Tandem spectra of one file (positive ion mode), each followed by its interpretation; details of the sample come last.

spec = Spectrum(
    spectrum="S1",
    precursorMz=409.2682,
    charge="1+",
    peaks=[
    (81.0695, 44, "C6H9+"),
    (85.0279, 420, "C4H5O2+"),
    (95.0849, 27),
    (103.0383, 42, "C4H7O3+"),
    (107.0848, 20),
    (109.1005, 30),
    (149.0224, 35),
    (167.0093, 999, "C4H8O5P+"),
    (185.0197, 245, "C4H10O6P+"),
    (208.0356, 48)
]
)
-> Tentative composition C20H42O6P+. Eluted at 619 s.

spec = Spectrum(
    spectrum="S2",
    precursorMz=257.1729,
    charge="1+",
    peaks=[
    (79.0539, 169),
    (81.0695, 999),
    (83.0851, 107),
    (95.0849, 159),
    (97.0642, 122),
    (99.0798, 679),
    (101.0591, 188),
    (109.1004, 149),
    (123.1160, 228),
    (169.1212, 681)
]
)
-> Ranked ion formulas (unconfirmed): C14H25O4+ 0.84. Under C14H25O4+: assigned ions: 169.1212 C10H17O2+, 123.1160 C9H15+, 109.1004 C8H13+, 101.0591 C5H9O2+, 99.0798 C6H11O+, 97.0642 C6H9O+, 95.0849 C7H11+, 83.0851 C6H11+, 81.0695 C6H9+, 79.0539 C6H7+. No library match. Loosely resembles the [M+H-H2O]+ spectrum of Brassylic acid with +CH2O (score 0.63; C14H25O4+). Eluted at 614 s.

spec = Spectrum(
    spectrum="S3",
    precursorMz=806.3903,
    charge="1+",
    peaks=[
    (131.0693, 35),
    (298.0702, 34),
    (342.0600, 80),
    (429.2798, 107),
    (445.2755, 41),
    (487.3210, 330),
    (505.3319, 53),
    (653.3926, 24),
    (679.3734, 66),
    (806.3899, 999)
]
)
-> Small ions: 131.0693 C6H11O3+. No formula scored well. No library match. Eluted at 614 s.

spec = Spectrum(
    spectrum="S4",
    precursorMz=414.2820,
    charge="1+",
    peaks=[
    (87.0435, 999, "C4H7O2+"),
    (103.0383, 473, "C4H7O3+"),
    (121.0640, 327, "C8H9O+"),
    (133.0639, 202, "C9H9O+"),
    (135.0795, 380, "C9H11O+"),
    (153.0900, 318, "C9H13O2+"),
    (165.0896, 230, "C10H13O2+"),
    (221.1158, 621, "C13H17O3+"),
    (239.1260, 247, "C13H19O4+"),
    (285.1311, 552, "C14H21O6+")
]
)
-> Tentative composition C22H40NO6+. Eluted at 618 s.

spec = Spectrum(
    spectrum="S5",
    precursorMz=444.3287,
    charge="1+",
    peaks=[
    (89.0591, 760),
    (101.0954, 237, "C6H13O+"),
    (121.0639, 620, "C8H9O+"),
    (133.0850, 525),
    (165.0899, 439, "C10H13O2+"),
    (199.0716, 752),
    (299.1598, 561),
    (315.1781, 999, "C16H27O6+"),
    (399.2478, 312),
    (427.3023, 276, "C24H43O6+ (loss of NH3)")
]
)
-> Tentatively CC(C)(C)CC(C)(C)c1ccc(OCCOCCOCCOCCOCCO)cc1 or a related isomer (C24H42O6, [M+NH4]+). Likely class: Benzene and substituted derivatives. Eluted at 617 s.
Ranked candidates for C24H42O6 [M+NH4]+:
CC(C)(C)CC(C)(C)c1ccc(OCCOCCOCCOCCOCCO)cc1 (0.35)
something else (0.65)

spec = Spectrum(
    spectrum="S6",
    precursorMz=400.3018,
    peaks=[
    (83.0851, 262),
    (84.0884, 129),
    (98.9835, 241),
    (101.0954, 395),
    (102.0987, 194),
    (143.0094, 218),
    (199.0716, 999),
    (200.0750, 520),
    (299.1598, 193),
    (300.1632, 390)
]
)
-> Ion formula C22H42NO5+; adduct and structure open. A better scan would help confirm this. Some main peaks are unassigned, so the spectrum may be mixed. Eluted at 618 s.

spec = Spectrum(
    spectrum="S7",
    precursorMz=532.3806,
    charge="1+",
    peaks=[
    (89.0592, 999),
    (121.0640, 343, "C8H9O+"),
    (133.0851, 604),
    (165.0900, 259, "C10H13O2+"),
    (177.1112, 185),
    (233.1886, 265, "C16H25O+ (*CCOc1ccc(C(C)(C)CC(C)(C)C)cc1)"),
    (277.2144, 363, "C18H29O2+ (*CCOCCOc1ccc(C(C)(C)CC(C)(C)C)cc1)"),
    (403.2302, 271, "C20H35O8+ (*c1ccc(OCCOCCOCCOCCOCCOCCOCCO)cc1)"),
    (515.3542, 258, "C28H51O8+ (loss of NH3)"),
    (532.3773, 217, "precursor")
]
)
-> Likely CC(C)(C)CC(C)(C)c1ccc(OCCOCCOCCOCCOCCOCCOCCO)cc1 (C28H50O8, [M+NH4]+). Eluted at 615 s.
Ranked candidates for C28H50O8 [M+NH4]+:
CC(C)(C)CC(C)(C)c1ccc(OCCOCCOCCOCCOCCOCCOCCO)cc1 (0.77)
something else (0.23)

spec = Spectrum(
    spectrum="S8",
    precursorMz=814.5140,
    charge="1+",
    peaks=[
    (83.0851, 117, "C6H11+"),
    (98.9835, 55, "H4O4P+"),
    (101.0954, 195, "C6H13O+ (*CCOCCCC)"),
    (124.9990, 25),
    (143.0095, 79, "C2H8O5P+"),
    (199.0717, 686, "C6H16O5P+"),
    (225.0874, 22),
    (243.0984, 17),
    (299.1599, 749, "C12H28O6P+ (*OP(=O)(OCCOCCCC)OCCOCCCC)"),
    (399.2481, 999, "C18H40O7P+")
]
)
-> Likely Tri(butoxyethyl)phosphate, CCCCOCCOP(=O)(OCCOCCCC)OCCOCCCC (C18H39O7P, [2M+NH4]+). This ion alone may not settle the call. Eluted at 619 s.

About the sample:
Source given for the study: environmental samples
Mass spectrometer: Q Exactive
Preparation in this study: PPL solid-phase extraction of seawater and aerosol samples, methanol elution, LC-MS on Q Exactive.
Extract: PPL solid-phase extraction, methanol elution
Time: bloom 2B
Data set: IIN - MART2018 Sea Spray Aerosol
Repository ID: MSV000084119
